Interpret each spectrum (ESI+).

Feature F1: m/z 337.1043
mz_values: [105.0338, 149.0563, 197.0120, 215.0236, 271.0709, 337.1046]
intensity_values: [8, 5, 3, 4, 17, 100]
Ion formula probably C18H18NaO5+. This scan alone may not settle the call. Elutes at 1.6 min.

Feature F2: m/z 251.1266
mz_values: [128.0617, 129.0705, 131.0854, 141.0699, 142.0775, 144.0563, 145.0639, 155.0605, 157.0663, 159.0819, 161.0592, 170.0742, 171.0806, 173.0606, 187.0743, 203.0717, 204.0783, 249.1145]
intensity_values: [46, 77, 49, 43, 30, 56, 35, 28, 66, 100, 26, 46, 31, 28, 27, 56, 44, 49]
Ion formula probably C12H20NaO4+. This ion alone may not settle the call. Elutes at 3.3 min.

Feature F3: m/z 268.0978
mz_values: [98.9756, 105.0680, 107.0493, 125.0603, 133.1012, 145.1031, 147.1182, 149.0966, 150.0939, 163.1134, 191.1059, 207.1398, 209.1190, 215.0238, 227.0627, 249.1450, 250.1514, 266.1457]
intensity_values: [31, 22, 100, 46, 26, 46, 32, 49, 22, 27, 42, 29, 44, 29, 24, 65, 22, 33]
No annotation. Elutes at 3.6 min.

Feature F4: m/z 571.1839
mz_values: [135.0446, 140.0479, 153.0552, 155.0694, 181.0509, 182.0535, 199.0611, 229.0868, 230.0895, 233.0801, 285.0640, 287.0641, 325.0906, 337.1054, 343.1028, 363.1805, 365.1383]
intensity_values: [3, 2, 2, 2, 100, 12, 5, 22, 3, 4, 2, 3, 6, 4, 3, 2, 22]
Tentatively COc1cc(C(=O)OCC2OC(Oc3cc(O)cc(C=Cc4ccc(O)cc4)c3)C(O)C(O)C2O)cc(OC)c1O or a related isomer (C29H30O12, [M+H]+). (p = 0.52). Elutes at 3.8 min.
Annotated peaks: 181.0509 C9H9O4+; 199.0611 C9H11O5+; 229.0868 C14H13O3+; 325.0906 C15H17O8+; 337.1054 C20H17O5+; 365.1383 C22H21O5+
Chance of each structure for C29H30O12 [M+H]+: COc1cc(C(=O)OCC2OC(Oc3cc(O)cc(C=Cc4ccc(O)cc4)c3)C(O)C(O)C2O)cc(OC)c1O, p=0.36; COc1cc(C(=O)OCC2OC(Oc3ccc(C=Cc4cc(O)cc(O)c4)cc3)C(O)C(O)C2O)cc(OC)c1O (in silico), p=0.04; other, p=0.60

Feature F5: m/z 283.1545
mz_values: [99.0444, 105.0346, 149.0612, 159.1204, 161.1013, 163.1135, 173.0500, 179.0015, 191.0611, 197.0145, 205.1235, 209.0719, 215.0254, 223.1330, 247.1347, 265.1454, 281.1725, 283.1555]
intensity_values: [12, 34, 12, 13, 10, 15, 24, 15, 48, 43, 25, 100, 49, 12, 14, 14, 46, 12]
Reads as calcium adduct ion (CaC9H27N2O5+). (p = 0.51). Elutes at 3.8 min.

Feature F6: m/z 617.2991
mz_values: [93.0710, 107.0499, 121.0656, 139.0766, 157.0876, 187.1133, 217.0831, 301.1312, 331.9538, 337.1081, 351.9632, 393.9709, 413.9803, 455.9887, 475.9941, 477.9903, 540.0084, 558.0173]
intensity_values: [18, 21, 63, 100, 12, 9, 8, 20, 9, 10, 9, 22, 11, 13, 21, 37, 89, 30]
Ion formula probably C33H45O11+. Some main peaks are unassigned, so the spectrum may be mixed. Elutes at 4.2 min.

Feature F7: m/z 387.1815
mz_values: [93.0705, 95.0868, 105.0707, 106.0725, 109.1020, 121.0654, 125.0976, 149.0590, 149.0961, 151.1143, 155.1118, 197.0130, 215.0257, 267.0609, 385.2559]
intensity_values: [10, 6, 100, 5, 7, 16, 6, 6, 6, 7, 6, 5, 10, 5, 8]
C22H27O6+; most likely C22H26O6 as [M+H]+. No structure assigned. (p = 0.78). Elutes at 5.2 min.
Annotated peaks: 93.0705 C7H9+; 95.0868 C7H11+; 105.0707 C8H9+; 109.1020 C8H13+; 121.0654 C8H9O+; 125.0976 C8H13O+; 149.0590 C9H9O2+; 149.0961 C10H13O+
Chance of each structure for C22H26O6 [M+H]+: Cc1ccc(C2OC3COC(c4ccc(C)cc4)OC3C(C(O)CO)O2)cc1, p=0.48; Cc1ccccc1C1OC2COC(c3ccccc3C)OC2C(C(O)CO)O1, p=0.04; Cc1ccc(COC2OC3COC(c4ccc(C)cc4)OC3C(O)C2O)cc1, p=0.04; Cc1ccc(C2OCC(C(O)C(O)C3COC(c4ccc(C)cc4)O3)O2)cc1, p=0.04; Cc1ccc(C2OCC(C3OC(c4ccc(C)cc4)OC3C(O)CO)O2)cc1, p=0.03; other, p=0.37

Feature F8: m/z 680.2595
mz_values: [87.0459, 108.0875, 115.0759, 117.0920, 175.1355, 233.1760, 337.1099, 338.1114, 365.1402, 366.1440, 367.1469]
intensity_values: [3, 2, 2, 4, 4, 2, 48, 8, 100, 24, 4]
Ranked ion formulas (unconfirmed): C32H42NO15+ (score 0.14, explains 84%). Elutes at 9.0 min.

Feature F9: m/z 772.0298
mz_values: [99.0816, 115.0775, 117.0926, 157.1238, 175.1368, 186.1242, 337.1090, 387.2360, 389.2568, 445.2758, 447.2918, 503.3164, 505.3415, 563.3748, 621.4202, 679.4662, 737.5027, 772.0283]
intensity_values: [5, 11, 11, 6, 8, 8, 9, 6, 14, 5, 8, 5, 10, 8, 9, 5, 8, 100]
Small ions: 157.1238 C9H17O2+, 99.0816 C6H11O+. Elutes at 9.7 min.

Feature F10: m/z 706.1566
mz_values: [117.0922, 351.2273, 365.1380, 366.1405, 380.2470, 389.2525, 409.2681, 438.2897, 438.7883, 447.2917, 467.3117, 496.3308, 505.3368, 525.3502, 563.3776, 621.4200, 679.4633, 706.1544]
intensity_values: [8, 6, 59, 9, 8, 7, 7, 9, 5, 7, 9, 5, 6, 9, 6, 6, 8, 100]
Small ions: 117.0922 C6H13O2+. Elutes at 11.7 min.

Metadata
Sample origin: Homo sapiens
Mass spectrometer: maXis
Preparation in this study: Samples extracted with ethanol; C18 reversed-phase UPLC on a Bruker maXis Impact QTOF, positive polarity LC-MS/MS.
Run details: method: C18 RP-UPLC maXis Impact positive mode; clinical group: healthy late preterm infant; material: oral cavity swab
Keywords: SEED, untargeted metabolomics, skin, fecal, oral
